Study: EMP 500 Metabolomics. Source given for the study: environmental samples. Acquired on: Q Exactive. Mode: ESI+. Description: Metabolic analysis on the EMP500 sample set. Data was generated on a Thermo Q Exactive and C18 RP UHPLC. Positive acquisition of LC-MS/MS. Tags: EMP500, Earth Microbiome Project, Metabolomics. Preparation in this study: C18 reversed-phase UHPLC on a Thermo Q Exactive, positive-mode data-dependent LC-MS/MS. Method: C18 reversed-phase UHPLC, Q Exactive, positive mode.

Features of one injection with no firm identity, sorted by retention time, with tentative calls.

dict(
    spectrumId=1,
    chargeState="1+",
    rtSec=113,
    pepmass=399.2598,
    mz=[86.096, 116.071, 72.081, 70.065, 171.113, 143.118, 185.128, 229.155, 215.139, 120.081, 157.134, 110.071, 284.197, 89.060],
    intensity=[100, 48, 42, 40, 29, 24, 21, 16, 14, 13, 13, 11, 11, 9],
    ann=["C5H12N+", "C5H10NO2+", "C4H10N+", "C4H8N+", "C8H15N2O2+", "C7H15N2O+", "C9H17N2O2+", "C11H21N2O3+", "C10H19N2O3+", "C8H10N+", "C8H17N2O+", "C5H8N3+", "C14H26N3O3+", ""]
)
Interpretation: [M+H]+ of C19H34N4O5; a weak lead is CCC(C)C(NC(=O)C1CCCN1C(=O)C(NC(=O)C(C)N)C(C)C)C(=O)O or something close to it. Estimated probability 0.52.
Candidates for C19H34N4O5 [M+H]+, with the chance of each: CCC(C)C(NC(=O)C1CCCN1C(=O)C(NC(=O)C(C)N)C(C)C)C(=O)O (0.12) | CCC(C)C(NC(=O)C1CCCN1C(=O)C(C)NC(=O)C(N)C(C)C)C(=O)O (in silico) (0.04) | none of these (0.84)

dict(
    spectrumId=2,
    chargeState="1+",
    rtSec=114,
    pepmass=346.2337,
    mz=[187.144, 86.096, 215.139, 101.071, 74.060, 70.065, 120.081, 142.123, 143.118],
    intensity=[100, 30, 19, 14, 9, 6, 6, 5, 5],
    ann=["C9H19N2O2+", "C5H12N+", "C10H19N2O3+", "C4H9N2O+", "C3H8NO+", "C4H8N+", "C8H10N+", "C8H16NO+", "C7H15N2O+"]
)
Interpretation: [M+H]+ of C16H31N3O5; a weak lead is Thr-Leu-Ile, CCC(C)C(NC(=O)C(CC(C)C)NC(=O)C(N)C(C)O)C(=O)O or something close to it. Likely class: Polypeptides. Estimated probability 0.52.
Candidates for C16H31N3O5 [M+H]+, with the chance of each: Thr-Ile-Ile, CCC(C)C(NC(=O)C(NC(=O)C(N)C(C)O)C(C)CC)C(=O)O (0.13) | Thr-Ile-Leu, CCC(C)C(NC(=O)C(N)C(C)O)C(=O)NC(CC(C)C)C(=O)O (0.07) | Thr-Leu-Ile, CCC(C)C(NC(=O)C(CC(C)C)NC(=O)C(N)C(C)O)C(=O)O (0.05) | none of these (0.75)

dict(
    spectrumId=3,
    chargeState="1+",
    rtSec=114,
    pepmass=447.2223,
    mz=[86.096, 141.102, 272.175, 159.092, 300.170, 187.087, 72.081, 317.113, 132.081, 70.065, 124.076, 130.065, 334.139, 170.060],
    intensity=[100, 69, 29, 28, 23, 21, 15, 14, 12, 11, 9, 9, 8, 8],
    ann=["C5H12N+", "C7H13N2O+", "C16H22N3O+", "C10H11N2+", "C17H22N3O2+", "C11H11N2O+", "C4H10N+", "C16H17N2O5+", "C9H10N+", "C4H8N+", "C7H10NO+", "C9H8N+", "C16H20N3O5+", "C11H8NO+"]
)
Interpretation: [M+H]+ of C22H30N4O6; a weak lead is CCC(C)C(N)C(=O)NC(Cc1c[nH]c2ccccc12)C(=O)NC(CCC(=O)O)C(=O)O or something close to it. Likely class: Polypeptides. Estimated probability 0.53.
Candidates for C22H30N4O6 [M+H]+, with the chance of each: CCC(C)C(N)C(=O)NC(Cc1c[nH]c2ccccc12)C(=O)NC(CCC(=O)O)C(=O)O (0.32) | CC(C)CC(N)C(=O)NC(Cc1c[nH]c2ccccc12)C(=O)NC(CCC(=O)O)C(=O)O (0.05) | none of these (0.63)

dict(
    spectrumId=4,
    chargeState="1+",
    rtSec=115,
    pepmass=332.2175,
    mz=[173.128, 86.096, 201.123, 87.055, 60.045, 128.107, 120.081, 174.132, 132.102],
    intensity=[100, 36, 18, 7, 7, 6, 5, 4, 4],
    ann=["C8H17N2O2+", "C5H12N+", "C9H17N2O3+", "C3H7N2O+", "C2H6NO+", "C7H14NO+", "C8H10N+", "", "C6H14NO2+"]
)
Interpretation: [M+H]+ of C15H29N3O5; a weak lead is Ser-Ile-Leu, CCC(C)C(NC(=O)C(N)CO)C(=O)NC(CC(C)C)C(=O)O or something close to it. Likely class: Carboxylic acids and derivatives. Estimated probability 0.51.
Candidates for C15H29N3O5 [M+H]+, with the chance of each: Ser-Ile-Ile, CCC(C)C(NC(=O)C(NC(=O)C(N)CO)C(C)CC)C(=O)O (0.16) | Ser-Ile-Leu, CCC(C)C(NC(=O)C(N)CO)C(=O)NC(CC(C)C)C(=O)O (0.10) | Ser-Leu-Leu, CC(C)CC(NC(=O)C(CC(C)C)NC(=O)C(N)CO)C(=O)O (0.04) | Ser-Leu-Ile, CCC(C)C(NC(=O)C(CC(C)C)NC(=O)C(N)CO)C(=O)O (0.04) | none of these (0.66)

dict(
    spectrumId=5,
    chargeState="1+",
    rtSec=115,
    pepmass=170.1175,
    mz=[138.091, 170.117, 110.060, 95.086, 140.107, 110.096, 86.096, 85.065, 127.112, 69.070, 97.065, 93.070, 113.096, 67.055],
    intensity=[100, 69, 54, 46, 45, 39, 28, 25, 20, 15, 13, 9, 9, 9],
    ann=["C8H12NO+ (CH4O lost)", "C9H16NO2+ (precursor)", "C6H8NO+ (C3H8O lost)", "C7H11+ (C2H5NO2 lost)", "C8H14NO+ (CH2O lost)", "C7H12N+ (C2H4O2 lost)", "C5H12N+ (C4H4O2 lost)", "C5H9O+ (C4H7NO lost)", "C8H15O+ (HNCO lost)", "C5H9+", "C6H9O+ (C3H7NO lost)", "C7H9+ (C2H7NO2 lost)", "C7H13O+ (C2H3NO lost)", "C5H7+"]
)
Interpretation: Likely formula C9H15NO2 ([M+H]+, ion C9H16NO2+). Estimated probability 0.83.

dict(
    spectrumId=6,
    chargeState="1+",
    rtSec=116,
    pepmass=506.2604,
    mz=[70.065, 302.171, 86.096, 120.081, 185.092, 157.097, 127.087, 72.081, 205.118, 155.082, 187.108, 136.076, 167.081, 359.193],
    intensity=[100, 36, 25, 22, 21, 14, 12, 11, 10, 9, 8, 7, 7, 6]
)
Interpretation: Low-mass fragments fit 157.097 C7H13N2O2+, 155.082 C7H11N2O2+, 136.076 C8H10NO+, 120.081 C8H10N+, 86.096 C5H12N+, 72.081 C4H10N+, 70.065 C4H8N+. Ranked ion formulas (unconfirmed): C24H36N5O7+ (score 0.26, explains 100%).

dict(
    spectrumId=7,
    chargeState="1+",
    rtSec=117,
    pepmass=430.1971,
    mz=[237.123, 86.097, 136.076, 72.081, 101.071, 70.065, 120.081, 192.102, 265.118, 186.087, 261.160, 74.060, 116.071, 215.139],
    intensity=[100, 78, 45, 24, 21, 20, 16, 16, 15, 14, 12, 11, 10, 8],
    ann=["C12H17N2O3+", "C5H12N+", "C8H10NO+", "C4H10N+", "C4H9N2O+", "C4H8N+", "C8H10N+", "C11H14NO2+", "C13H17N2O4+", "C7H12N3O3+", "C15H21N2O2+", "C3H8NO+", "C5H10NO2+", "C10H19N2O3+"]
)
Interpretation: Likely Thr-Tyr-Phe, CC(O)C(N)C(=O)NC(Cc1ccc(O)cc1)C(=O)NC(Cc1ccccc1)C(=O)O or a close isomer (C22H27N3O6, [M+H]+). Estimated probability 0.71.
Candidates for C22H27N3O6 [M+H]+, with the chance of each: Thr-Tyr-Phe, CC(O)C(N)C(=O)NC(Cc1ccc(O)cc1)C(=O)NC(Cc1ccccc1)C(=O)O (0.71) | none of these (0.29)

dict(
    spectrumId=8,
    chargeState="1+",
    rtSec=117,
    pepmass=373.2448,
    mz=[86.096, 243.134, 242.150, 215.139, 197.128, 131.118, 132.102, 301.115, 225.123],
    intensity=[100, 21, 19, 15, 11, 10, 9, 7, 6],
    ann=["C5H12N+", "C11H19N2O4+", "C11H20N3O3+", "C10H19N2O3+", "C10H17N2O2+", "C6H15N2O+", "C6H14NO2+", "", "C11H17N2O3+"]
)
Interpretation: [M+H]+ of C17H32N4O5; a weak lead is Gln-Leu-Ile, CCC(C)C(NC(=O)C(CC(C)C)NC(=O)C(N)CCC(N)=O)C(=O)O or something close to it. Likely class: Carboxylic acids and derivatives. Estimated probability 0.51.

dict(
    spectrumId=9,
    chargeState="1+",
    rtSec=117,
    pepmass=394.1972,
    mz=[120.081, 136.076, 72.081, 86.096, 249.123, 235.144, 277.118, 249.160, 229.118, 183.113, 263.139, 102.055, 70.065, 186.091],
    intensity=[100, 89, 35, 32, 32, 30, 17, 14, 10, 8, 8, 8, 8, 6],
    ann=["C8H10N+", "C8H10NO+", "C4H10N+", "C5H12N+", "C13H17N2O3+", "C13H19N2O2+", "C14H17N2O4+", "C14H21N2O2+", "C10H17N2O4+", "C9H15N2O2+", "C14H19N2O3+", "C4H8NO2+", "C4H8N+", "C12H12NO+"]
)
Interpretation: [M+H]+ of C19H27N3O6; a weak lead is Glu-Phe-Val, CC(C)C(NC(=O)C(Cc1ccccc1)NC(=O)C(N)CCC(=O)O)C(=O)O or something close to it. Estimated probability 0.52.
Candidates for C19H27N3O6 [M+H]+, with the chance of each: Phe-Glu-Val, CC(C)C(NC(=O)C(CCC(=O)O)NC(=O)C(N)Cc1ccccc1)C(=O)O (0.24) | Glu-Phe-Val, CC(C)C(NC(=O)C(Cc1ccccc1)NC(=O)C(N)CCC(=O)O)C(=O)O (0.08) | none of these (0.68)

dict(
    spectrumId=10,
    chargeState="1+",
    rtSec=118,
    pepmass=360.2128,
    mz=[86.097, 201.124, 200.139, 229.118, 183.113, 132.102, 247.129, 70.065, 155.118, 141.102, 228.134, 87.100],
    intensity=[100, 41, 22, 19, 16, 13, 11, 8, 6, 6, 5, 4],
    ann=["C5H12N+", "C9H17N2O3+", "C9H18N3O2+", "C10H17N2O4+", "C9H15N2O2+", "C6H14NO2+", "C10H19N2O5+", "C4H8N+", "C8H15N2O+", "C7H13N2O+", "C10H18N3O3+", ""]
)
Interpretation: [M+H]+ of C16H29N3O6; a weak lead is Leu-Asp-Ile, CCC(C)C(NC(=O)C(CC(=O)O)NC(=O)C(N)CC(C)C)C(=O)O or something close to it. Estimated probability 0.51.
Candidates for C16H29N3O6 [M+H]+, with the chance of each: Ile-Asp-Ile, CCC(C)C(N)C(=O)NC(CC(=O)O)C(=O)NC(C(=O)O)C(C)CC (0.13) | Leu-Asp-Ile, CCC(C)C(NC(=O)C(CC(=O)O)NC(=O)C(N)CC(C)C)C(=O)O (0.08) | Ile-Asp-Leu, CCC(C)C(N)C(=O)NC(CC(=O)O)C(=O)NC(CC(C)C)C(=O)O (0.06) | Leu-Asp-Leu, CC(C)CC(N)C(=O)NC(CC(=O)O)C(=O)NC(CC(C)C)C(=O)O (0.06) | none of these (0.67)

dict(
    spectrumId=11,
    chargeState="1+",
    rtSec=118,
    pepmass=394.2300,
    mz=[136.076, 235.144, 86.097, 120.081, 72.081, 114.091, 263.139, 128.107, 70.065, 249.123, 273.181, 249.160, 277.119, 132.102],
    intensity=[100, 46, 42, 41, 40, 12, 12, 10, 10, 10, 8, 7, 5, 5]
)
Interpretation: Low-mass fragments fit 136.076 C8H10NO+, 128.107 C7H14NO+, 120.081 C8H10N+, 114.091 C6H12NO+, 86.097 C5H12N+, 72.081 C4H10N+, 70.065 C4H8N+.

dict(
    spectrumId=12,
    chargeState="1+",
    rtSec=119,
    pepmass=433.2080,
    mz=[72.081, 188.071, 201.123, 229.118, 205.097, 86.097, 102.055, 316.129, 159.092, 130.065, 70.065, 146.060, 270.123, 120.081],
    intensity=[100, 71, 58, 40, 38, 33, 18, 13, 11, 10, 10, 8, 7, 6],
    ann=["C4H10N+", "C11H10NO2+", "C9H17N2O3+", "C10H17N2O4+", "C11H13N2O2+", "C5H12N+", "C4H8NO2+", "C16H18N3O4+", "C10H11N2+", "C9H8N+", "C4H8N+", "C9H8NO+", "C15H16N3O2+", "C8H10N+"]
)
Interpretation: [M+H]+ of C21H28N4O6; a weak lead is CC(C)C(N)C(=O)NC(CCC(=O)O)C(=O)NC(Cc1c[nH]c2ccccc12)C(=O)O or something close to it. Likely class: Polypeptides. Estimated probability 0.52.
Candidates for C21H28N4O6 [M+H]+, with the chance of each: CC(C)C(N)C(=O)NC(CCC(=O)O)C(=O)NC(Cc1c[nH]c2ccccc12)C(=O)O (0.34) | CC(C)C(NC(=O)C(N)CCC(=O)O)C(=O)NC(Cc1c[nH]c2ccccc12)C(=O)O (0.07) | none of these (0.59)

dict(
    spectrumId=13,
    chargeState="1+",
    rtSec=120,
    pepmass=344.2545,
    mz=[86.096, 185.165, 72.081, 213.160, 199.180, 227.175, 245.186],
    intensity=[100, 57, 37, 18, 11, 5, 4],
    ann=["C5H12N+", "C10H21N2O+", "C4H10N+", "C11H21N2O2+", "C11H23N2O+", "C12H23N2O2+", "C12H25N2O3+ (C5H9NO lost)"]
)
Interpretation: [M+H]+ of C17H33N3O4; a weak lead is Val-Leu-Ile, CCC(C)C(NC(=O)C(CC(C)C)NC(=O)C(N)C(C)C)C(=O)O or something close to it. Likely class: Polypeptides. Estimated probability 0.52.
Candidates for C17H33N3O4 [M+H]+, with the chance of each: Val-Ile-Ile, CCC(C)C(NC(=O)C(NC(=O)C(N)C(C)C)C(C)CC)C(=O)O (0.06) | Val-Ile-Leu, CCC(C)C(NC(=O)C(N)C(C)C)C(=O)NC(CC(C)C)C(=O)O (0.04) | Val-Leu-Ile, CCC(C)C(NC(=O)C(CC(C)C)NC(=O)C(N)C(C)C)C(=O)O (0.03) | none of these (0.87)

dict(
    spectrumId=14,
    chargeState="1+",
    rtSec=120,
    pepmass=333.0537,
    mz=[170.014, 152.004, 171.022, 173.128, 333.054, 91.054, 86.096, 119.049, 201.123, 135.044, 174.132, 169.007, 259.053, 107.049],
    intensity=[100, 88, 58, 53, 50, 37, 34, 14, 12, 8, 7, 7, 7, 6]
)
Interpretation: Ranked ion formulas (unconfirmed): C15H13N2O5S+ (score 0.88, explains 81%). The first would be C15H12N2O5S as [M+H]+. If C15H13N2O5S+: peaks explained: 259.053 C13H11N2O2S+, 169.007 C6H5N2O2S+, 135.044 C8H7O2+, 119.049 C8H7O+, 107.049 C7H7O+, 91.054 C7H7+.

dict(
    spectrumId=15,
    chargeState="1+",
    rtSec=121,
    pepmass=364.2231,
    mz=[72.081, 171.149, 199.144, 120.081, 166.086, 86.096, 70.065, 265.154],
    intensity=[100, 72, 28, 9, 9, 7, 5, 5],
    ann=["C4H10N+", "C9H19N2O+", "C10H19N2O2+", "C8H10N+", "C9H12NO2+", "C5H12N+", "C4H8N+", "C14H21N2O3+ (C5H9NO lost)"]
)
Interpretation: Likely Val-Val-Phe, CC(C)C(N)C(=O)NC(C(=O)NC(Cc1ccccc1)C(=O)O)C(C)C or a close isomer (C19H29N3O4, [M+H]+). Estimated probability 0.76.
Candidates for C19H29N3O4 [M+H]+, with the chance of each: Val-Val-Phe, CC(C)C(N)C(=O)NC(C(=O)NC(Cc1ccccc1)C(=O)O)C(C)C (0.76) | none of these (0.24)

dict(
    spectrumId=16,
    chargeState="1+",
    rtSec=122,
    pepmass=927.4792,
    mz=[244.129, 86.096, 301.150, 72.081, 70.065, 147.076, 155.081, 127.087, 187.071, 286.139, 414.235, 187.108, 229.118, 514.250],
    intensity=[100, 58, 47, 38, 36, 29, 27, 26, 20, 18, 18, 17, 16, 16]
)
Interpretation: Low-mass fragments fit 155.081 C7H11N2O2+, 147.076 C5H11N2O3+, 86.096 C5H12N+, 72.081 C4H10N+, 70.065 C4H8N+.

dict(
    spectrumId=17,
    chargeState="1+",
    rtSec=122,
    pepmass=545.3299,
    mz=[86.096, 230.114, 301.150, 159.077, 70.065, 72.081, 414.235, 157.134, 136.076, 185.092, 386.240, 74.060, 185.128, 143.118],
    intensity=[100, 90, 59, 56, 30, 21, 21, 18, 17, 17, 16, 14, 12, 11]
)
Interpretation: Low-mass fragments fit 159.077 C6H11N2O3+, 157.134 C8H17N2O+, 143.118 C7H15N2O+, 136.076 C8H10NO+, 86.096 C5H12N+, 74.060 C3H8NO+, 72.081 C4H10N+, 70.065 C4H8N+.

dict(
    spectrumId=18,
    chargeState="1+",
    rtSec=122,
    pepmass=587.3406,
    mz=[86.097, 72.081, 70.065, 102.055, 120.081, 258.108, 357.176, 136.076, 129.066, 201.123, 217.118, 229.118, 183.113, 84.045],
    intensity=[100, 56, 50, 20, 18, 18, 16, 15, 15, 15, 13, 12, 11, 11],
    ann=["C5H12N+", "C4H10N+", "C4H8N+", "C4H8NO2+", "C8H10N+", "C10H16N3O5+", "C15H25N4O6+", "C8H10NO+", "C5H9N2O2+", "C9H17N2O3+", "C9H17N2O4+", "C10H17N2O4+", "C9H15N2O2+", "C4H6NO+"]
)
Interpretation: Best ion formula, uncertain: C26H47N6O9+. Estimated probability 0.61.

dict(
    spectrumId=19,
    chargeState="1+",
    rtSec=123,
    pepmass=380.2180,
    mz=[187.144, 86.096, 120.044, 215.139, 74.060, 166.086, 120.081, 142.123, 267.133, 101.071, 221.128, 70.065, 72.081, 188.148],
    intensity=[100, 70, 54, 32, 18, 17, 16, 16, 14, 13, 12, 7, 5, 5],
    ann=["C9H19N2O2+", "C5H12N+", "C7H6NO+", "C10H19N2O3+", "C3H8NO+", "C9H12NO2+", "C8H10N+", "C8H16NO+", "C13H19N2O4+", "C4H9N2O+", "C12H17N2O2+", "C4H8N+", "C4H10N+", ""]
)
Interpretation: [M+H]+ of C19H29N3O5; a weak lead is Thr-Ile-Phe, CCC(C)C(NC(=O)C(N)C(C)O)C(=O)NC(Cc1ccccc1)C(=O)O or something close to it. Estimated probability 0.52.
Candidates for C19H29N3O5 [M+H]+, with the chance of each: Ile-Thr-Phe, CCC(C)C(N)C(=O)NC(C(=O)NC(Cc1ccccc1)C(=O)O)C(C)O (0.30) | Leu-Thr-Phe, CC(C)CC(N)C(=O)NC(C(=O)NC(Cc1ccccc1)C(=O)O)C(C)O (0.08) | Thr-Ile-Phe, CCC(C)C(NC(=O)C(N)C(C)O)C(=O)NC(Cc1ccccc1)C(=O)O (0.03) | none of these (0.59)

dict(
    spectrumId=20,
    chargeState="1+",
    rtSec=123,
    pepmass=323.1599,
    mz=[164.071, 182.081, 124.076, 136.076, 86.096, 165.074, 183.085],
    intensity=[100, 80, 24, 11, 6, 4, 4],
    ann=["C9H10NO2+", "C9H12NO3+", "C7H10NO+", "C8H10NO+", "C5H12N+", "", ""]
)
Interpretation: Best ion formula, uncertain: C16H23N2O5+. Estimated probability 0.51.

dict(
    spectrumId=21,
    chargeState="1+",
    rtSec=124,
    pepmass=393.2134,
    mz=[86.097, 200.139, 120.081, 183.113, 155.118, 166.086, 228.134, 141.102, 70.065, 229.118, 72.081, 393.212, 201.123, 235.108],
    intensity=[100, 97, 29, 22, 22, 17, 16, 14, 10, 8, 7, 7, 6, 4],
    ann=["C5H12N+", "C9H18N3O2+", "C8H10N+", "C9H15N2O2+", "C8H15N2O+", "C9H12NO2+", "C10H18N3O3+", "C7H13N2O+", "C4H8N+", "C10H17N2O4+", "C4H10N+", "C19H29N4O5+ (precursor)", "C9H17N2O3+", "C12H15N2O3+"]
)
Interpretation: [M+H]+ of C19H28N4O5; a weak lead is Asn-Ile-Phe, CCC(C)C(NC(=O)C(N)CC(N)=O)C(=O)NC(Cc1ccccc1)C(=O)O or something close to it. Estimated probability 0.52.
Candidates for C19H28N4O5 [M+H]+, with the chance of each: Asn-Ile-Phe, CCC(C)C(NC(=O)C(N)CC(N)=O)C(=O)NC(Cc1ccccc1)C(=O)O (0.10) | Asn-Leu-Phe, CC(C)CC(NC(=O)C(N)CC(N)=O)C(=O)NC(Cc1ccccc1)C(=O)O (0.08) | none of these (0.82)

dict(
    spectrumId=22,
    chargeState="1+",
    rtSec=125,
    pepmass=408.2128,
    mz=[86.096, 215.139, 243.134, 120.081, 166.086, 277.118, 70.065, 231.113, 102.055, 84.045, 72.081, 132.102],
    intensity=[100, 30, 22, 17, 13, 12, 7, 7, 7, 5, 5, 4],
    ann=["C5H12N+", "C10H19N2O3+", "C11H19N2O4+", "C8H10N+", "C9H12NO2+", "C14H17N2O4+", "C4H8N+", "C13H15N2O2+", "C4H8NO2+", "C4H6NO+", "C4H10N+", "C6H14NO2+"]
)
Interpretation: [M+H]+ of C20H29N3O6; a weak lead is Ile-Glu-Phe, CCC(C)C(N)C(=O)NC(CCC(=O)O)C(=O)NC(Cc1ccccc1)C(=O)O or something close to it. Estimated probability 0.53.
Candidates for C20H29N3O6 [M+H]+, with the chance of each: Ile-Glu-Phe, CCC(C)C(N)C(=O)NC(CCC(=O)O)C(=O)NC(Cc1ccccc1)C(=O)O (0.34) | Leu-Glu-Phe, CC(C)CC(N)C(=O)NC(CCC(=O)O)C(=O)NC(Cc1ccccc1)C(=O)O (0.09) | Glu-Ile-Phe, CCC(C)C(NC(=O)C(N)CCC(=O)O)C(=O)NC(Cc1ccccc1)C(=O)O (0.04) | none of these (0.53)

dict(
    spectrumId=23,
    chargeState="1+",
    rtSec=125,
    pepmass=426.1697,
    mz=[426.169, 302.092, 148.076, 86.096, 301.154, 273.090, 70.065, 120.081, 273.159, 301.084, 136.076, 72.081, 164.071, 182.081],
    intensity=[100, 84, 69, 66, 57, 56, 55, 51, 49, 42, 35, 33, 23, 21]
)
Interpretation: Low-mass fragments fit 136.076 C8H10NO+, 120.081 C8H10N+, 86.096 C5H12N+, 72.081 C4H10N+, 70.065 C4H8N+. Ranked ion formulas (unconfirmed): C19H28N3O6S+ (score 0.28, explains 100%).

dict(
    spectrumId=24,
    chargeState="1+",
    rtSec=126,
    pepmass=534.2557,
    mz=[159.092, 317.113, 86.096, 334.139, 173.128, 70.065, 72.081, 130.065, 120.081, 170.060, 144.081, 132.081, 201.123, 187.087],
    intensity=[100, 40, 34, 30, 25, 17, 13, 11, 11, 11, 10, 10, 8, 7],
    ann=["C10H11N2+", "C16H17N2O5+", "C5H12N+", "C16H20N3O5+", "C8H17N2O2+", "C4H8N+", "C4H10N+", "C9H8N+", "C8H10N+", "C11H8NO+", "C10H10N+", "C9H10N+", "C9H17N2O3+", "C11H11N2O+"]
)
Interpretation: Likely formula C25H35N5O8 ([M+H]+, ion C25H36N5O8+). Likely class: Polypeptides. Estimated probability 0.82.
Candidates for C25H35N5O8 [M+H]+, with the chance of each: CCC(C)C(NC(=O)C(N)CO)C(=O)NC(Cc1c[nH]c2ccccc12)C(=O)NC(CCC(=O)O)C(=O)O (in silico) (0.05) | CC(C)CC(NC(=O)C(N)CO)C(=O)NC(Cc1c[nH]c2ccccc12)C(=O)NC(CCC(=O)O)C(=O)O (in silico) (0.05) | none of these (0.90)

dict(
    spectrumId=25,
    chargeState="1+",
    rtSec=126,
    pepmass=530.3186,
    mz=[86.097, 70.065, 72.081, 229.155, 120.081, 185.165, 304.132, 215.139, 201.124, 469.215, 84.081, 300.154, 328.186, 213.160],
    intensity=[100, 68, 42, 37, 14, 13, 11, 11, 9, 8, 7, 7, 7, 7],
    ann=["C5H12N+", "C4H8N+", "C4H10N+", "C11H21N2O3+", "C8H10N+", "C10H21N2O+", "", "C10H19N2O3+", "C9H17N2O3+", "", "C5H10N+", "C13H22N3O5+", "C15H26N3O5+", "C11H21N2O2+"]
)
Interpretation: Likely formula C24H43N5O8 ([M+H]+, ion C24H44N5O8+). This scan alone may not settle the call. Estimated probability 0.92.

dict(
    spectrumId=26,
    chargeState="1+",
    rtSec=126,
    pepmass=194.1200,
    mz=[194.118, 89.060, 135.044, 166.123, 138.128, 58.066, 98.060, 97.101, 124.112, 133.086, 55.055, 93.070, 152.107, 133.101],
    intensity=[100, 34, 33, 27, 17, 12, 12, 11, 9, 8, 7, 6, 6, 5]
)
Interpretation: Low-mass fragments fit 89.060 C4H9O2+, 58.066 C3H8N+, 55.055 C4H7+.

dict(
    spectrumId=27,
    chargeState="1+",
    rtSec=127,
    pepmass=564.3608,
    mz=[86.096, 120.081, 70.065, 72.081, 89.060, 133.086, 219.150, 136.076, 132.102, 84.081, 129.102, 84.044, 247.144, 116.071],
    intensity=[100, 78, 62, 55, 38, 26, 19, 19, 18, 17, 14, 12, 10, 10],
    ann=["", "", "", "", "C4H9O2+", "C6H13O3+", "", "", "", "", "", "", "", ""]
)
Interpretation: Composition C24H54NO13+; not identified further. This scan alone may not settle the call. Estimated probability 0.90.

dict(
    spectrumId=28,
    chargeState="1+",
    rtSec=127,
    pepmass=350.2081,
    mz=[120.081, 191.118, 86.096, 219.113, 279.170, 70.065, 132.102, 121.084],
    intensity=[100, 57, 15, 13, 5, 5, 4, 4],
    ann=["C8H10N+", "C11H15N2O+", "C5H12N+", "C12H15N2O2+", "C15H23N2O3+ (C3H5NO lost)", "C4H8N+", "C6H14NO2+", ""]
)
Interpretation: [M+H]+ of C18H27N3O4; a weak lead is Ala-Phe-Ile, CCC(C)C(NC(=O)C(Cc1ccccc1)NC(=O)C(C)N)C(=O)O or something close to it. Estimated probability 0.52.
Candidates for C18H27N3O4 [M+H]+, with the chance of each: Ala-Phe-Leu, CC(C)CC(NC(=O)C(Cc1ccccc1)NC(=O)C(C)N)C(=O)O (0.16) | Ala-Phe-Ile, CCC(C)C(NC(=O)C(Cc1ccccc1)NC(=O)C(C)N)C(=O)O (0.12) | none of these (0.72)

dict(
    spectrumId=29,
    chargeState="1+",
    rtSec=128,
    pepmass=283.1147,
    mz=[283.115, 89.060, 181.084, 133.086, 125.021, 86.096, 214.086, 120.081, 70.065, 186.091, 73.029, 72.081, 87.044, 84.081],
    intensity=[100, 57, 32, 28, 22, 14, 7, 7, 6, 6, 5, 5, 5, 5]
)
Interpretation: Low-mass fragments fit 133.086 C6H13O3+, 120.081 C8H10N+, 89.060 C4H9O2+, 87.044 C4H7O2+, 86.096 C5H12N+, 73.029 C3H5O2+, 72.081 C4H10N+, 70.065 C4H8N+.
